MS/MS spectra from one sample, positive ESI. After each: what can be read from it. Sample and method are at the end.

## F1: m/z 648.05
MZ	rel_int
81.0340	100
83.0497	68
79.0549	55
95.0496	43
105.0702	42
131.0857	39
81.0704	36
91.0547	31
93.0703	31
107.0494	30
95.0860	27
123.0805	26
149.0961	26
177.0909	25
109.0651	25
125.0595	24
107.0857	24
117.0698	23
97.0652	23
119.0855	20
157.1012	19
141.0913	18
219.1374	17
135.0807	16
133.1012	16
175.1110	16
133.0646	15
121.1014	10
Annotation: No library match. Formula: undetermined. Low-mass fragments fit 157.1012 C12H13+, 149.0961 C10H13O+, 141.0913 C8H13O2+, 135.0807 C9H11O+, 133.1012 C10H13+, 131.0857 C10H11+, 123.0805 C8H11O+, 121.1014 C9H13+, 119.0855 C9H11+, 117.0698 C9H9+, 109.0651 C7H9O+, 107.0857 C8H11+, 107.0494 C7H7O+, 105.0702 C8H9+, 97.0652 C6H9O+, 95.0860 C7H11+, 95.0496 C6H7O+, 93.0703 C7H9+, 91.0547 C7H7+, 83.0497 C5H7O+, 81.0704 C6H9+, 81.0340 C5H5O+, 79.0549 C6H7+. Possible markers: 91.0547 (benzyl or tropylium). Elutes at 3.9 min.

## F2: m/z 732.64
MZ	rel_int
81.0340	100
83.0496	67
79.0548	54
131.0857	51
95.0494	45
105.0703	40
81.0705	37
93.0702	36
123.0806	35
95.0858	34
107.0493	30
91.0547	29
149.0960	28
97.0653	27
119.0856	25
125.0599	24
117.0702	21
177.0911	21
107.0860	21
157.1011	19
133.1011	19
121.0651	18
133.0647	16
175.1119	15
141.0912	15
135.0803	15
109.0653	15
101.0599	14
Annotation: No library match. Formula: undetermined. Low-mass fragments fit 157.1011 C12H13+, 149.0960 C10H13O+, 141.0912 C8H13O2+, 133.1011 C10H13+, 131.0857 C10H11+, 125.0599 C7H9O2+, 123.0806 C8H11O+, 121.0651 C8H9O+, 119.0856 C9H11+, 117.0702 C9H9+, 109.0653 C7H9O+, 107.0860 C8H11+, 107.0493 C7H7O+, 105.0703 C8H9+, 101.0599 C5H9O2+, 97.0653 C6H9O+, 95.0858 C7H11+, 95.0494 C6H7O+, 93.0702 C7H9+, 91.0547 C7H7+, 83.0496 C5H7O+, 81.0705 C6H9+, 81.0340 C5H5O+, 79.0548 C6H7+. Possible markers: 91.0547 (benzyl or tropylium). Elutes at 4.0 min.

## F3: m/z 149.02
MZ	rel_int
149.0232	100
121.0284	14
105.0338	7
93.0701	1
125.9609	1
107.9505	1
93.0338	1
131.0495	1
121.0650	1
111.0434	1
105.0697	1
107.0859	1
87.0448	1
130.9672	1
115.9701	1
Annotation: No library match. Formula: undetermined. Low-mass fragments fit 93.0338 C6H5O+. Elutes at 4.0 min.

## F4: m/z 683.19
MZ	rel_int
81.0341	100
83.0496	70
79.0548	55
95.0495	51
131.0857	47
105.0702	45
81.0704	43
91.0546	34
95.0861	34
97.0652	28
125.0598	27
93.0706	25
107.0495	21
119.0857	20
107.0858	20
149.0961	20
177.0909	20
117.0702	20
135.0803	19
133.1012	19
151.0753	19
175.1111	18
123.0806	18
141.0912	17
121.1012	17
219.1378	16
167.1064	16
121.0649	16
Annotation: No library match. Formula: undetermined. Low-mass fragments fit 149.0961 C10H13O+, 141.0912 C8H13O2+, 135.0803 C9H11O+, 133.1012 C10H13+, 131.0857 C10H11+, 125.0598 C7H9O2+, 123.0806 C8H11O+, 121.1012 C9H13+, 121.0649 C8H9O+, 119.0857 C9H11+, 117.0702 C9H9+, 107.0858 C8H11+, 107.0495 C7H7O+, 105.0702 C8H9+, 97.0652 C6H9O+, 95.0861 C7H11+, 95.0495 C6H7O+, 93.0706 C7H9+, 91.0546 C7H7+, 83.0496 C5H7O+, 81.0704 C6H9+, 81.0341 C5H5O+, 79.0548 C6H7+. Possible markers: 91.0546 (benzyl or tropylium). Elutes at 4.0 min.

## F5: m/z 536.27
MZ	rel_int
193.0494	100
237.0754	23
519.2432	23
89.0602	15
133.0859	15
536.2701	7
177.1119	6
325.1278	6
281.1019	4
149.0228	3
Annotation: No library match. Formula: undetermined. Low-mass fragments fit 133.0859 C6H13O3+, 89.0602 C4H9O2+. Elutes at 4.0 min.

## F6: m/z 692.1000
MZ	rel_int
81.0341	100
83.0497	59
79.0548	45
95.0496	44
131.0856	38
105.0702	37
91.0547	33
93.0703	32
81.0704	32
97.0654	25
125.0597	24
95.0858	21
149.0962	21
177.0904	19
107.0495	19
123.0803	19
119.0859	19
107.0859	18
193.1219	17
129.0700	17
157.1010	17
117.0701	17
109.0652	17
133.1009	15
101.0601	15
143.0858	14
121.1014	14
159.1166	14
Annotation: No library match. Formula: undetermined. Low-mass fragments fit 159.1166 C12H15+, 157.1010 C12H13+, 149.0962 C10H13O+, 143.0858 C11H11+, 133.1009 C10H13+, 131.0856 C10H11+, 129.0700 C10H9+, 125.0597 C7H9O2+, 123.0803 C8H11O+, 121.1014 C9H13+, 119.0859 C9H11+, 117.0701 C9H9+, 109.0652 C7H9O+, 107.0859 C8H11+, 107.0495 C7H7O+, 105.0702 C8H9+, 101.0601 C5H9O2+, 97.0654 C6H9O+, 95.0858 C7H11+, 95.0496 C6H7O+, 93.0703 C7H9+, 91.0547 C7H7+, 83.0497 C5H7O+, 81.0704 C6H9+, 81.0341 C5H5O+, 79.0548 C6H7+. Possible markers: 91.0547 (benzyl or tropylium). Elutes at 4.0 min.

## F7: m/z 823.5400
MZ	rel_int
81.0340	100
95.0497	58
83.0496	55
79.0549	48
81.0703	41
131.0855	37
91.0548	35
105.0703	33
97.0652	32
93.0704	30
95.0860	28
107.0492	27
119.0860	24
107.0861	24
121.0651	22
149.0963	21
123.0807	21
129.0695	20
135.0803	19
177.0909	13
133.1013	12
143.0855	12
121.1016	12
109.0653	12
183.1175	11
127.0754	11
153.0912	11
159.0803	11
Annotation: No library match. Formula: undetermined. Low-mass fragments fit 149.0963 C10H13O+, 143.0855 C11H11+, 135.0803 C9H11O+, 133.1013 C10H13+, 131.0855 C10H11+, 129.0695 C10H9+, 127.0754 C7H11O2+, 123.0807 C8H11O+, 121.1016 C9H13+, 121.0651 C8H9O+, 119.0860 C9H11+, 109.0653 C7H9O+, 107.0861 C8H11+, 107.0492 C7H7O+, 105.0703 C8H9+, 97.0652 C6H9O+, 95.0860 C7H11+, 95.0497 C6H7O+, 93.0704 C7H9+, 91.0548 C7H7+, 83.0496 C5H7O+, 81.0703 C6H9+, 81.0340 C5H5O+, 79.0549 C6H7+. Possible markers: 91.0548 (benzyl or tropylium). Elutes at 4.1 min.

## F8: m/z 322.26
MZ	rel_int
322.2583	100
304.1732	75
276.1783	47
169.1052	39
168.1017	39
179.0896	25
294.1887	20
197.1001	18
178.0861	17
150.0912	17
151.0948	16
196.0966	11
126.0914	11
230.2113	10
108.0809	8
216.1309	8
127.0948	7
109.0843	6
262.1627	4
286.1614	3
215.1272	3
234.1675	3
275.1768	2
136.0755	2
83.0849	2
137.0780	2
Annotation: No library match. Formula: undetermined. Low-mass fragments fit 108.0809 C7H10N+. Elutes at 4.1 min.

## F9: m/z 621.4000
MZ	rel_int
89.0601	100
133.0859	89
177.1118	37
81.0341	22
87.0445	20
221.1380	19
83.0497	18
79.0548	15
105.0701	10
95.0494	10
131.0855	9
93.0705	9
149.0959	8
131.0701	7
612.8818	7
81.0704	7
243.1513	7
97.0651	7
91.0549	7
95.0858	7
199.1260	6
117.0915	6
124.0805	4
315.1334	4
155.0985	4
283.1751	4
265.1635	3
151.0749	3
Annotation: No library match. Formula: undetermined. Low-mass fragments fit 133.0859 C6H13O3+, 131.0855 C10H11+, 117.0915 C6H13O2+, 105.0701 C8H9+, 97.0651 C6H9O+, 95.0858 C7H11+, 95.0494 C6H7O+, 93.0705 C7H9+, 91.0549 C7H7+, 89.0601 C4H9O2+, 87.0445 C4H7O2+, 83.0497 C5H7O+, 81.0704 C6H9+, 81.0341 C5H5O+, 79.0548 C6H7+. Possible markers: 133.0859 (polyethylene glycol unit), 89.0601 (polyethylene glycol unit). Elutes at 4.1 min.

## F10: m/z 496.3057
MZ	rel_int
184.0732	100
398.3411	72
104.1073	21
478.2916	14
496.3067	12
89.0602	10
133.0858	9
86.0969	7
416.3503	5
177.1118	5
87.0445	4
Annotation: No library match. Formula: undetermined. Low-mass fragments fit 104.1073 C5H14NO+, 89.0602 C4H9O2+, 86.0969 C5H12N+. Possible markers: 104.1073 (choline). Elutes at 4.1 min.

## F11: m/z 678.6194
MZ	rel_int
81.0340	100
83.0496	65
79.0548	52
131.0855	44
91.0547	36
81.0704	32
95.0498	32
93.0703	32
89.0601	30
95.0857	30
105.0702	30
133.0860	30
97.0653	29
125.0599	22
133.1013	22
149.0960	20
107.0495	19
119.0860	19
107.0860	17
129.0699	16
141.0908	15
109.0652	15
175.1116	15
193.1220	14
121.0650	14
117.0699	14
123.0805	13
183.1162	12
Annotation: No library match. Formula: undetermined. Low-mass fragments fit 133.1013 C10H13+, 133.0860 C6H13O3+, 131.0855 C10H11+, 129.0699 C10H9+, 125.0599 C7H9O2+, 123.0805 C8H11O+, 121.0650 C8H9O+, 119.0860 C9H11+, 117.0699 C9H9+, 109.0652 C7H9O+, 107.0860 C8H11+, 107.0495 C7H7O+, 105.0702 C8H9+, 97.0653 C6H9O+, 95.0857 C7H11+, 95.0498 C6H7O+, 93.0703 C7H9+, 91.0547 C7H7+, 89.0601 C4H9O2+, 83.0496 C5H7O+, 81.0704 C6H9+, 81.0340 C5H5O+, 79.0548 C6H7+. Possible markers: 133.0860 (polyethylene glycol unit), 91.0547 (benzyl or tropylium), 89.0601 (polyethylene glycol unit). Elutes at 4.2 min.

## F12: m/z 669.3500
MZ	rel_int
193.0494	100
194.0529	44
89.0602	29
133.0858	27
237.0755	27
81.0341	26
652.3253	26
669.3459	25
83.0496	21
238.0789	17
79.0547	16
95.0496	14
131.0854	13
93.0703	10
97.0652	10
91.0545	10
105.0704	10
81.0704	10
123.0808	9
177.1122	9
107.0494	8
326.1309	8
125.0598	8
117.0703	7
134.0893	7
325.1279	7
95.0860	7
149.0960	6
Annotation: C30H54NO15+; most likely C30H50O15 as [M+NH4]+. No structure assigned. The selected precursor is its M+1 isotope peak. (p = 0.80). Elutes at 4.2 min.

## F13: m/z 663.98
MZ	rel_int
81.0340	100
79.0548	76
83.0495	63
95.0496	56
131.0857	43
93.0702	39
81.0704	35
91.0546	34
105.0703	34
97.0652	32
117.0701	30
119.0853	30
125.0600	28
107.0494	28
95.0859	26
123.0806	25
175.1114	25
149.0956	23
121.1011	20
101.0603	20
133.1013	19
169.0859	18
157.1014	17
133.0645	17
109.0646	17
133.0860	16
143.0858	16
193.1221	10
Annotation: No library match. Formula: undetermined. Low-mass fragments fit 157.1014 C12H13+, 143.0858 C11H11+, 133.1013 C10H13+, 133.0860 C6H13O3+, 131.0857 C10H11+, 125.0600 C7H9O2+, 123.0806 C8H11O+, 121.1011 C9H13+, 119.0853 C9H11+, 117.0701 C9H9+, 107.0494 C7H7O+, 105.0703 C8H9+, 101.0603 C5H9O2+, 97.0652 C6H9O+, 95.0859 C7H11+, 95.0496 C6H7O+, 93.0702 C7H9+, 91.0546 C7H7+, 83.0495 C5H7O+, 81.0704 C6H9+, 81.0340 C5H5O+, 79.0548 C6H7+. Possible markers: 133.0860 (polyethylene glycol unit), 91.0546 (benzyl or tropylium). Elutes at 4.2 min.

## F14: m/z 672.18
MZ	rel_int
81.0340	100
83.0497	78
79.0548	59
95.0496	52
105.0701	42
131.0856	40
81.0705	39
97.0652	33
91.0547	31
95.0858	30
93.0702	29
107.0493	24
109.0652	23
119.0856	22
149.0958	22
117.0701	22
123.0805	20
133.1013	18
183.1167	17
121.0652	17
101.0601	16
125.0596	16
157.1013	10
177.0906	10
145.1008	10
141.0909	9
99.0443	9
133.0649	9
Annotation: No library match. Formula: undetermined. Low-mass fragments fit 157.1013 C12H13+, 145.1008 C11H13+, 133.1013 C10H13+, 131.0856 C10H11+, 125.0596 C7H9O2+, 123.0805 C8H11O+, 121.0652 C8H9O+, 119.0856 C9H11+, 117.0701 C9H9+, 109.0652 C7H9O+, 107.0493 C7H7O+, 105.0701 C8H9+, 101.0601 C5H9O2+, 99.0443 C5H7O2+, 97.0652 C6H9O+, 95.0858 C7H11+, 95.0496 C6H7O+, 93.0702 C7H9+, 91.0547 C7H7+, 83.0497 C5H7O+, 81.0705 C6H9+, 81.0340 C5H5O+, 79.0548 C6H7+. Possible markers: 91.0547 (benzyl or tropylium). Elutes at 4.3 min.

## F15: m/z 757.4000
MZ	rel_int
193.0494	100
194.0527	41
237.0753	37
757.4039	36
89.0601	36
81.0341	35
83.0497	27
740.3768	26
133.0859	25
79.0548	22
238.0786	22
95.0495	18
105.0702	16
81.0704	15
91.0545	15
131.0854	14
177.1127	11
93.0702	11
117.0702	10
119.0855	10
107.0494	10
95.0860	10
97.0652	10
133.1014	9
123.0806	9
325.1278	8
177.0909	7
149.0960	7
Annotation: Tentative composition C34H62NO17+. The selected precursor is its M+1 isotope peak. (p = 0.72). Elutes at 4.3 min.

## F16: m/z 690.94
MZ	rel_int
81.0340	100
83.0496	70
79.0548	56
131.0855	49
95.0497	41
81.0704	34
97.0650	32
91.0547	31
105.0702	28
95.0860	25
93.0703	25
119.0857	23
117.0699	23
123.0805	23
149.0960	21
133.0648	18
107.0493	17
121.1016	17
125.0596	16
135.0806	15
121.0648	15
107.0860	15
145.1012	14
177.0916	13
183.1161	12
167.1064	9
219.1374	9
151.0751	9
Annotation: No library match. Formula: undetermined. Low-mass fragments fit 145.1012 C11H13+, 135.0806 C9H11O+, 131.0855 C10H11+, 125.0596 C7H9O2+, 123.0805 C8H11O+, 121.1016 C9H13+, 121.0648 C8H9O+, 119.0857 C9H11+, 117.0699 C9H9+, 107.0860 C8H11+, 107.0493 C7H7O+, 105.0702 C8H9+, 97.0650 C6H9O+, 95.0860 C7H11+, 95.0497 C6H7O+, 93.0703 C7H9+, 91.0547 C7H7+, 83.0496 C5H7O+, 81.0704 C6H9+, 81.0340 C5H5O+, 79.0548 C6H7+. Possible markers: 91.0547 (benzyl or tropylium). Elutes at 4.3 min.

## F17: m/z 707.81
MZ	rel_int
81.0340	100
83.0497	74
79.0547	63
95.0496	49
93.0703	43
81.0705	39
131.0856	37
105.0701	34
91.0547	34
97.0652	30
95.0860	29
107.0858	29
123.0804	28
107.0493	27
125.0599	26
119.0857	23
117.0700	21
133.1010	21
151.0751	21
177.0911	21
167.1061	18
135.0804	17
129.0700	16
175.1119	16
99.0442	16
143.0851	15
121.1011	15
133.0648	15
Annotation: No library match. Formula: undetermined. Low-mass fragments fit 143.0851 C11H11+, 135.0804 C9H11O+, 133.1010 C10H13+, 131.0856 C10H11+, 129.0700 C10H9+, 125.0599 C7H9O2+, 123.0804 C8H11O+, 121.1011 C9H13+, 119.0857 C9H11+, 117.0700 C9H9+, 107.0858 C8H11+, 107.0493 C7H7O+, 105.0701 C8H9+, 99.0442 C5H7O2+, 97.0652 C6H9O+, 95.0860 C7H11+, 95.0496 C6H7O+, 93.0703 C7H9+, 91.0547 C7H7+, 83.0497 C5H7O+, 81.0705 C6H9+, 81.0340 C5H5O+, 79.0547 C6H7+. Possible markers: 91.0547 (benzyl or tropylium). Elutes at 4.3 min.

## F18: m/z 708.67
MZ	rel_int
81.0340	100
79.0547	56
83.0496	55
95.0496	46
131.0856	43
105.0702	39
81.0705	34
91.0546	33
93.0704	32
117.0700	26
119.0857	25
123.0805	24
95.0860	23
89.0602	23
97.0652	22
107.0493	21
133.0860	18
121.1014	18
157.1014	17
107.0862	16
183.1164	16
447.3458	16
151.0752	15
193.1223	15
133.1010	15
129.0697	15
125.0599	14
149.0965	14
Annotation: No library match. Formula: undetermined. Low-mass fragments fit 157.1014 C12H13+, 149.0965 C10H13O+, 133.1010 C10H13+, 133.0860 C6H13O3+, 131.0856 C10H11+, 129.0697 C10H9+, 125.0599 C7H9O2+, 123.0805 C8H11O+, 121.1014 C9H13+, 119.0857 C9H11+, 117.0700 C9H9+, 107.0862 C8H11+, 107.0493 C7H7O+, 105.0702 C8H9+, 97.0652 C6H9O+, 95.0860 C7H11+, 95.0496 C6H7O+, 93.0704 C7H9+, 91.0546 C7H7+, 89.0602 C4H9O2+, 83.0496 C5H7O+, 81.0705 C6H9+, 81.0340 C5H5O+, 79.0547 C6H7+. Possible markers: 133.0860 (polyethylene glycol unit), 91.0546 (benzyl or tropylium), 89.0602 (polyethylene glycol unit). Elutes at 4.3 min.

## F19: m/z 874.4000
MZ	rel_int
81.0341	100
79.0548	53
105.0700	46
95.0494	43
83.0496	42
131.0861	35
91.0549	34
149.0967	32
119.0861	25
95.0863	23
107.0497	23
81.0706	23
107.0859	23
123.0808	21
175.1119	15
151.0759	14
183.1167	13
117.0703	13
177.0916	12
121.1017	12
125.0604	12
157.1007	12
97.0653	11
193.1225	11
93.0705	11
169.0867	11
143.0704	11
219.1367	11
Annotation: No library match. Formula: undetermined. Low-mass fragments fit 169.0867 C9H13O3+, 157.1007 C12H13+, 151.0759 C9H11O2+, 149.0967 C10H13O+, 143.0704 C7H11O3+, 131.0861 C10H11+, 125.0604 C7H9O2+, 123.0808 C8H11O+, 121.1017 C9H13+, 119.0861 C9H11+, 117.0703 C9H9+, 107.0859 C8H11+, 107.0497 C7H7O+, 105.0700 C8H9+, 97.0653 C6H9O+, 95.0863 C7H11+, 95.0494 C6H7O+, 93.0705 C7H9+, 91.0549 C7H7+, 83.0496 C5H7O+, 81.0706 C6H9+, 81.0341 C5H5O+, 79.0548 C6H7+. Possible markers: 91.0549 (benzyl or tropylium). Elutes at 4.3 min.

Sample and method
Sample origin: Homo sapiens
Instrument: Q Exactive
Sample: material: feces; method: Q Exactive
Title: AMG SeedGrant
Repository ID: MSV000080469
